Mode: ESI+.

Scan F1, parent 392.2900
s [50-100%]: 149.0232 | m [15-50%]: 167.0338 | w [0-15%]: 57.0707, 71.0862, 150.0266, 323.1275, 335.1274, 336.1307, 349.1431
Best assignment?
Fragments with one fitting formula: 71.0862 C5H11+, 57.0707 C4H9+. Retention 63.3 min.

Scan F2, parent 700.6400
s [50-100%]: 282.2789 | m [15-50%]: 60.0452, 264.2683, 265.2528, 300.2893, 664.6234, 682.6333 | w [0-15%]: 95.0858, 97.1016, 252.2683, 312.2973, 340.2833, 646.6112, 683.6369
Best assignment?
Neutral losses: H2O to 682.6333, 3 H2O to 646.6112. Fragments with one fitting formula: 97.1016 C7H13+, 95.0858 C7H11+, 60.0452 C2H6NO+. Retention 63.9 min.

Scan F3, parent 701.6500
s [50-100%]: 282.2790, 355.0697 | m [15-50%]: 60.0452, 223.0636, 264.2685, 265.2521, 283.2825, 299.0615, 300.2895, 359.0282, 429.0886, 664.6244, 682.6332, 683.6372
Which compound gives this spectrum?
Best ion formula, uncertain: C42H86NO6+. What was isolated is the M+1 isotope of that ion. Retention 64.0 min.

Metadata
Source: Aspergillus nidulans
Acquired on: Q Exactive
Preparation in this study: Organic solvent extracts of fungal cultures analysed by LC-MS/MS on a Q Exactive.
Strain: FGSC A4
Extract: organic solvent extract
Genotype: wild type
Project: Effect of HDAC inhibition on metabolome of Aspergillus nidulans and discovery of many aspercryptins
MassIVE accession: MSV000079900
